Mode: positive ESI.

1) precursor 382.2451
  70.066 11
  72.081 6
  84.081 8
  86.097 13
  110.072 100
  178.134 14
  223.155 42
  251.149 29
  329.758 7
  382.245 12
Tentatively CCC(C)C(NC(=O)C(NC(=O)C(N)Cc1cnc[nH]1)C(C)CC)C(=O)O or a related isomer (C18H31N5O4, [M+H]+). Likely class: Polypeptides. Confidence 0.52. Observed at 106 s.
Peak assignments: m/z 70.066 C4H8N+ | m/z 72.081 C4H10N+ | m/z 84.081 C5H10N+ | m/z 86.097 C5H12N+ | m/z 110.072 C5H8N3+ | m/z 178.134 C10H16N3+ | m/z 223.155 C11H19N4O+ | m/z 382.245 C18H32N5O4+ precursor
Chance of each structure for C18H31N5O4 [M+H]+: CC(C)CC(NC(=O)C(CC(C)C)NC(=O)C(N)Cc1cnc[nH]1)C(=O)O: 0.16 | CCC(C)C(NC(=O)C(CC(C)C)NC(=O)C(N)Cc1cnc[nH]1)C(=O)O: 0.08 | CCC(C)C(NC(=O)C(NC(=O)C(N)Cc1cnc[nH]1)C(C)CC)C(=O)O: 0.08 | CCC(C)C(NC(=O)C(N)Cc1cnc[nH]1)C(=O)NC(CC(C)C)C(=O)O: 0.06 | none of these: 0.62

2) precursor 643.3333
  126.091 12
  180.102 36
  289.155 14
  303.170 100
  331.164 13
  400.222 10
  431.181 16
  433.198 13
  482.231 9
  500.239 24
C33H47N4O9+; most likely C33H46N4O9 as [M+H]+. No structure assigned. Confidence 0.80. Observed at 211 s.
Peak assignments: m/z 126.091 C7H12NO+ | m/z 180.102 C10H14NO2+ | m/z 289.155 C16H21N2O3+ | m/z 303.170 C17H23N2O3+ | m/z 331.164 C15H25NO7+• | m/z 400.222 C22H30N3O4+ | m/z 431.181 C22H27N2O7+ | m/z 433.198 C22H29N2O7+ | m/z 482.231 C26H32N3O6+ | m/z 500.239 C26H34N3O7+

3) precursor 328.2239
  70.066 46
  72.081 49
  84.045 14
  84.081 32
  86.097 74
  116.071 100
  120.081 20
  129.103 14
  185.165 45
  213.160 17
Tentatively Leu-Val-Pro, CC(C)CC(N)C(=O)NC(C(=O)N1CCCC1C(=O)O)C(C)C or a related isomer (C16H29N3O4, [M+H]+). Likely class: Carboxylic acids and derivatives. Confidence 0.52. Observed at 122 s.
Peak assignments: m/z 70.066 C4H8N+ | m/z 72.081 C4H10N+ | m/z 84.045 C4H6NO+ | m/z 84.081 C5H10N+ | m/z 86.097 C5H12N+ | m/z 116.071 C5H10NO2+ | m/z 120.081 C8H10N+ | m/z 129.103 C6H13N2O+ | m/z 185.165 C10H21N2O+ | m/z 213.160 C11H21N2O2+
Chance of each structure for C16H29N3O4 [M+H]+: Ile-Val-Pro, CCC(C)C(N)C(=O)NC(C(=O)N1CCCC1C(=O)O)C(C)C: 0.10 | Val-Ile-Pro, CCC(C)C(NC(=O)C(N)C(C)C)C(=O)N1CCCC1C(=O)O: 0.08 | Leu-Val-Pro, CC(C)CC(N)C(=O)NC(C(=O)N1CCCC1C(=O)O)C(C)C: 0.06 | Val-Leu-Pro, CC(C)CC(NC(=O)C(N)C(C)C)C(=O)N1CCCC1C(=O)O: 0.04 | none of these: 0.72

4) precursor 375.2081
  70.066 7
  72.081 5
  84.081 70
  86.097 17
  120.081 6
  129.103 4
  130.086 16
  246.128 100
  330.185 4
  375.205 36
By mass alone: 130.086 C6H12NO2+, 120.081 C8H10N+, 86.097 C5H12N+, 84.081 C5H10N+, 72.081 C4H10N+, 70.066 C4H8N+. Commonly read as 86.097 (leucine or isoleucine immonium), 84.081 (lysine or pipecolate immonium), though other structures fit. Tentative formulas, best first: C24H27N2O2+ (score 0.10, explains 89%). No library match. Observed at 161 s.

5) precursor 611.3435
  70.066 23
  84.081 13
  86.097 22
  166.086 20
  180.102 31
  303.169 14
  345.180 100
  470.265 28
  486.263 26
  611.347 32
C33H47N4O7+; most likely C33H46N4O7 as [M+H]+. No structure assigned. Likely class: Tetrapyrroles and derivatives. Confidence 0.83. Observed at 183 s.
Peak assignments: m/z 70.066 C4H8N+ | m/z 84.081 C5H10N+ | m/z 86.097 C5H12N+ | m/z 166.086 C9H12NO2+ | m/z 180.102 C10H14NO2+ | m/z 345.180 C19H25N2O4+ | m/z 470.265 C26H36N3O5+ | m/z 486.263 C31H36NO4+ | m/z 611.347 C33H47N4O7+ precursor
Chance of each structure for C33H46N4O7 [M+H]+: CCC1C(C=C2NC(Cc3[nH]c(CC4NC(=O)C(C(C)O)=C4C)c(C)c3CCC(=O)O)=C(CCC(=O)O)C2C)NC(=O)C1C: 0.09 | CCC1C(CC2=NC(Cc3[nH]c(CC4NC(=O)C(CCO)=C4C)c(C)c3CCC(=O)O)C(CCC(=O)O)=C2C)NC(=O)C1C (in silico): 0.07 | CCC1=C(C)C(Cc2[nH]c(Cc3[nH]c(CC4NC(=O)C(C)C4CCO)c(C)c3CCC(=O)O)c(CCC(=O)O)c2C)NC1=O (in silico): 0.04 | none of these: 0.80

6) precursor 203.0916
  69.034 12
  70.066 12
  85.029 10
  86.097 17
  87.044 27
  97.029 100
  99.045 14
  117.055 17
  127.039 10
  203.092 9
By mass alone: 117.055 C5H9O3+, 99.045 C5H7O2+, 97.029 C5H5O2+, 87.044 C4H7O2+, 85.029 C4H5O2+, 70.066 C4H8N+, 69.034 C4H5O+. No confident formula. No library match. Observed at 121 s.

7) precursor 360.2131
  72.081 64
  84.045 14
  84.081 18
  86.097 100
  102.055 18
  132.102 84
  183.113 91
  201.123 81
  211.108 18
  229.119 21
Tentatively Glu-Val-Ile, CCC(C)C(NC(=O)C(NC(=O)C(N)CCC(=O)O)C(C)C)C(=O)O or a related isomer (C16H29N3O6, [M+H]+). Confidence 0.52. Observed at 118 s.
Peak assignments: m/z 72.081 C4H10N+ | m/z 84.045 C4H6NO+ | m/z 84.081 C5H10N+ | m/z 86.097 C5H12N+ | m/z 102.055 C4H8NO2+ | m/z 132.102 C6H14NO2+ | m/z 183.113 C9H15N2O2+ | m/z 201.123 C9H17N2O3+ | m/z 211.108 C10H15N2O3+ | m/z 229.119 C10H17N2O4+
Chance of each structure for C16H29N3O6 [M+H]+: Glu-Val-Ile, CCC(C)C(NC(=O)C(NC(=O)C(N)CCC(=O)O)C(C)C)C(=O)O: 0.25 | Glu-Val-Leu, CC(C)CC(NC(=O)C(NC(=O)C(N)CCC(=O)O)C(C)C)C(=O)O: 0.13 | none of these: 0.62

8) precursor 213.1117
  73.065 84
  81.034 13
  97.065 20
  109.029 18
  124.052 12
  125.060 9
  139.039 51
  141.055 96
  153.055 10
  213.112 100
C11H17O4+; most likely C11H16O4 as [M+H]+. No structure assigned. Confidence 0.83. Observed at 227 s.
Peak assignments: m/z 73.065 C4H9O+ | m/z 81.034 C5H5O+ | m/z 97.065 C6H9O+ | m/z 109.029 C6H5O2+ | m/z 124.052 C7H8O2+• | m/z 125.060 C7H9O2+ (loss of C4H8O2) | m/z 139.039 C7H7O3+ (loss of C4H10O) | m/z 141.055 C7H9O3+ (loss of C4H8O) | m/z 153.055 C8H9O3+ (loss of C3H8O) | m/z 213.112 C11H17O4+ precursor

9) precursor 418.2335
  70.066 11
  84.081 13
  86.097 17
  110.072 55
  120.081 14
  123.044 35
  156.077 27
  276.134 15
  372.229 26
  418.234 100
C22H32N3O5+; most likely C22H31N3O5 as [M+H]+. No structure assigned. Likely class: Carboxylic acids and derivatives. Confidence 0.76. Observed at 165 s.
Peak assignments: m/z 70.066 C4H8N+ | m/z 84.081 C5H10N+ | m/z 86.097 C5H12N+ | m/z 110.072 C5H8N3+ | m/z 120.081 C8H10N+ | m/z 123.044 C7H7O2+ | m/z 156.077 C6H10N3O2+ | m/z 276.134 C14H18N3O3+ | m/z 372.229 C21H30N3O3+ (loss of CH2O2) | m/z 418.234 C22H32N3O5+ precursor
Chance of each structure for C22H31N3O5 [M+H]+: O=C(CCCCCCCCCc1ccc(O)c(O)c1)NC(Cc1cnc[nH]1)C(=O)O (in silico): 0.07 | CCCCCCCC(Cc1ccc(O)c(O)c1)C(=O)NC(Cc1cnc[nH]1)C(=O)O (in silico): 0.04 | none of these: 0.89

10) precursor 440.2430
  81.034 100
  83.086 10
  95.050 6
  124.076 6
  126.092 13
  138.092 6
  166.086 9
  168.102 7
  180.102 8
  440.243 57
Tentative composition C26H34NO5+. Confidence 0.82. Observed at 223 s.
Peak assignments: m/z 81.034 C5H5O+ | m/z 83.086 C6H11+ | m/z 95.050 C6H7O+ | m/z 124.076 C7H10NO+ | m/z 126.092 C7H12NO+ | m/z 138.092 C8H12NO+ | m/z 166.086 C9H12NO2+ | m/z 168.102 C9H14NO2+ | m/z 180.102 C10H14NO2+ | m/z 440.243 C26H34NO5+ precursor
Chance of each structure for C26H33NO5 [M+H]+: COc1ccc(N(Cc2ccco2)C(=O)C=CC(=O)OC2CC(C)CCC2C(C)C)cc1: 0.37 | CC12C=CC(=O)C=C1CCC1C2C(O)CC2(C)C(C=O)C(CN(O)Cc3ccco3)CC12: 0.03 | none of these: 0.60

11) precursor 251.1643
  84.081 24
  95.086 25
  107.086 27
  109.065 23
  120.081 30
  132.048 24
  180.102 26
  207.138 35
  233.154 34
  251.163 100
Precursor loses H2O to 233.154. By mass alone: 109.065 C7H9O+, 107.086 C8H11+, 95.086 C7H11+, 84.081 C5H10N+. Commonly read as 84.081 (lysine or pipecolate immonium), though other structures fit. No confident formula. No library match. Observed at 136 s.

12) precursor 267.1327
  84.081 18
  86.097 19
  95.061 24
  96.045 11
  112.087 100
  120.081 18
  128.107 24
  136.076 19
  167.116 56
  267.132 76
By mass alone: 136.076 C8H10NO+, 120.081 C8H10N+, 112.087 C5H10N3+, 96.045 C5H6NO+, 95.061 C5H7N2+, 86.097 C5H12N+, 84.081 C5H10N+. Commonly read as 136.076 (tyrosine immonium), 120.081 (phenylalanine immonium), 86.097 (leucine or isoleucine immonium), though other structures fit. No confident formula. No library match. Observed at 46 s.

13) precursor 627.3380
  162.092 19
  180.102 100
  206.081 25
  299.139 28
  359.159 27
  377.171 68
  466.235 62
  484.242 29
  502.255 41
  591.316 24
C33H47N4O8+; most likely C33H46N4O8 as [M+H]+. No structure assigned. Likely class: Tetrapyrroles and derivatives. Confidence 0.88. Observed at 233 s.
Peak assignments: m/z 162.092 C10H12NO+ | m/z 180.102 C10H14NO2+ | m/z 206.081 C11H12NO3+ | m/z 299.139 C17H19N2O3+ | m/z 359.159 C16H25NO8+• | m/z 377.171 C19H25N2O6+ | m/z 466.235 C26H32N3O5+ | m/z 502.255 C26H36N3O7+

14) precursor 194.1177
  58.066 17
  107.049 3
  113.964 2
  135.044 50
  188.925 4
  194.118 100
[M]+ of C11H16NO2; best candidate, uncertain: (4-carboxyphenyl)methyl-trimethylazanium, C[N+](C)(C)Cc1ccc(C(=O)O)cc1. Confidence 0.57. Observed at 90 s.
Peak assignments: m/z 58.066 C3H8N+ | m/z 107.049 C7H7O+ (loss of C4H9NO) | m/z 135.044 C8H7O2+ (loss of C3H9N) | m/z 194.118 C11H16NO2+ precursor
Chance of each structure for C11H16NO2 [M]+: (4-carboxyphenyl)methyl-trimethylazanium, C[N+](C)(C)Cc1ccc(C(=O)O)cc1: 0.57 | (3-carboxyphenyl)methyl-trimethylazanium, C[N+](C)(C)Cc1cccc(C(=O)O)c1: 0.06 | none of these: 0.37

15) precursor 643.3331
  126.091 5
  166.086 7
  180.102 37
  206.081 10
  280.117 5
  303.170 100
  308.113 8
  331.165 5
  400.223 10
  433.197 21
C33H47N4O9+; most likely C33H46N4O9 as [M+H]+. No structure assigned. This scan alone may not settle the call. Confidence 0.76. Observed at 243 s.
Peak assignments: m/z 126.091 C7H12NO+ | m/z 166.086 C9H12NO2+ | m/z 180.102 C10H14NO2+ | m/z 303.170 C17H23N2O3+ | m/z 308.113 C15H18NO6+ | m/z 331.165 C18H23N2O4+ | m/z 400.223 C22H30N3O4+ | m/z 433.197 C22H29N2O7+

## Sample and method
Species: Homo sapiens
Acquired on: Q Exactive
Sample metadata: treatment: anti-inflammatory diet; extract: methanol-water (1:1); method: C18 reverse phase, ESI positive, Q Exactive; time: visit T1; clinical group: rheumatoid arthritis; material: feces
Dataset: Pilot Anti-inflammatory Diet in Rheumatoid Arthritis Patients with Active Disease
